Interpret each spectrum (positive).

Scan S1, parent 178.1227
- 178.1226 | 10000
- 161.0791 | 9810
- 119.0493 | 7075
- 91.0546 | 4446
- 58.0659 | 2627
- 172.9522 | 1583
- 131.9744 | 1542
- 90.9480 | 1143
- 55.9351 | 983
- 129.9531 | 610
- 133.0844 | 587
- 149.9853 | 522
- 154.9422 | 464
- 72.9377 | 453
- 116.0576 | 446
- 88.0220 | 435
Likely formula C11H15NO ([M+H]+, ion C11H16NO+). Retention time: 34 s.

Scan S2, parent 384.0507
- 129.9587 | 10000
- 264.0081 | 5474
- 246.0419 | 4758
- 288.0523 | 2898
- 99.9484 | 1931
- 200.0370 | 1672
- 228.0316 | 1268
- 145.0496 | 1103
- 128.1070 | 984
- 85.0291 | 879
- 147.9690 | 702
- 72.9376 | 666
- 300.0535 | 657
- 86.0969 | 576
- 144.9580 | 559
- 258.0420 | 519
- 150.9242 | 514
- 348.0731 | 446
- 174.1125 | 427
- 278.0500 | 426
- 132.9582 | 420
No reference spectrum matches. No confident formula. By mass alone: 86.0969 C5H12N+, 85.0291 C4H5O2+. Retention time: 34 s.

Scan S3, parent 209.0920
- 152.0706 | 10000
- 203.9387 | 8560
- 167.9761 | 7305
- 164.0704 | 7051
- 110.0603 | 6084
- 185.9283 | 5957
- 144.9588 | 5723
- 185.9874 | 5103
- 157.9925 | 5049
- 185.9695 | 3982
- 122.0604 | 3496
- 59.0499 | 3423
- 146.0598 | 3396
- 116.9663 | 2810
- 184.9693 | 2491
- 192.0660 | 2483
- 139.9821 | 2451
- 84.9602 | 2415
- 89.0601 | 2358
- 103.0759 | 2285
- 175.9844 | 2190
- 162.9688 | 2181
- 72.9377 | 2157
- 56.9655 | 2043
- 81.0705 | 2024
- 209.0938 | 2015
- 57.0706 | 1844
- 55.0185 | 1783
Composition C10H13N2O3+; not identified further. This scan alone may not settle the call. Much of the strong signal is not assigned to this ion. Retention time: 35 s.

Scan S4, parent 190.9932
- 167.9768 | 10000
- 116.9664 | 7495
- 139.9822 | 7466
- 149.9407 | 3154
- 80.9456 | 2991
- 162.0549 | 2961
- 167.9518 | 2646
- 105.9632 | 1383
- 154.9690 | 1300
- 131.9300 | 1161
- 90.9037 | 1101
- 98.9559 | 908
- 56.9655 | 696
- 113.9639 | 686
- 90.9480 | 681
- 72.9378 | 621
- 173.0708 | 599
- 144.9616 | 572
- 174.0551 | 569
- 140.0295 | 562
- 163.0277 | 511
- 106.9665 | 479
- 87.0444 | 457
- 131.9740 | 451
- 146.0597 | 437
Likely inorganic or metal-containing ion. Retention time: 36 s.

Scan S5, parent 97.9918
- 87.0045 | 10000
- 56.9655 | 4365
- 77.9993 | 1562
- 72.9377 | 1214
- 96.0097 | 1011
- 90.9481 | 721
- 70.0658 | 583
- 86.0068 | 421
Probably not a sample metabolite as such: magnesium adduct ion, MgC2H4NS+. Retention time: 36 s.

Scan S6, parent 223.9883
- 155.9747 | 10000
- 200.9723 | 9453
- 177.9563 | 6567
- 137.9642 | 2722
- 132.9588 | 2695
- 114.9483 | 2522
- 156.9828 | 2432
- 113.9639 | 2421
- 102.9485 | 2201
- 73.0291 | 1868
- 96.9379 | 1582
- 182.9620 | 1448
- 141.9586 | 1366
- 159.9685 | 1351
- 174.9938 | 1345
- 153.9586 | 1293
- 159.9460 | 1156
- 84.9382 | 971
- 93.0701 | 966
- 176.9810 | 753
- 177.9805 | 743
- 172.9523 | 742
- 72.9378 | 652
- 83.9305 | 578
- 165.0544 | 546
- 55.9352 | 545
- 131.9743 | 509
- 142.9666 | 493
Likely inorganic or metal-containing ion. Retention time: 36 s.

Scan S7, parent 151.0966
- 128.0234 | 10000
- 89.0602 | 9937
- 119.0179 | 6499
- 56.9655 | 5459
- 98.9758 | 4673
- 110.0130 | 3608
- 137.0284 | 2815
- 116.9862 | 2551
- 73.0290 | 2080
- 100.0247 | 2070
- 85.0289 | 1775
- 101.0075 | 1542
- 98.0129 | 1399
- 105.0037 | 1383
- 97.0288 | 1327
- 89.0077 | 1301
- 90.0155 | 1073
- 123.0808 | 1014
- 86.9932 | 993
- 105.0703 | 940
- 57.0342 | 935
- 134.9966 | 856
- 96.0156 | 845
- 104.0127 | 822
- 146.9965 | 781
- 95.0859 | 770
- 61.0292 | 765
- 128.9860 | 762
Composition C6H15O4+; not identified further. Much of the strong signal is not assigned to this ion. Retention time: 38 s.

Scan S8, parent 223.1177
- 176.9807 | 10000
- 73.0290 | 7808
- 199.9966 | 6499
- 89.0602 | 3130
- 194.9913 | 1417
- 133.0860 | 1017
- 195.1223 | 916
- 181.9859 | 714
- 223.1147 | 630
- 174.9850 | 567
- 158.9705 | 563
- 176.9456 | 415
Composition C9H19O6+; not identified further. Much of the strong signal is not assigned to this ion. Retention time: 38 s.

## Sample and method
MS platform: Q Exactive
Preparation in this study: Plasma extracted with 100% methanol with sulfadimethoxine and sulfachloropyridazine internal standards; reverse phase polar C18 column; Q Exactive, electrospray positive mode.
Run details: method: polar C18, positive mode, Q Exactive; run type: pooled QC
Study: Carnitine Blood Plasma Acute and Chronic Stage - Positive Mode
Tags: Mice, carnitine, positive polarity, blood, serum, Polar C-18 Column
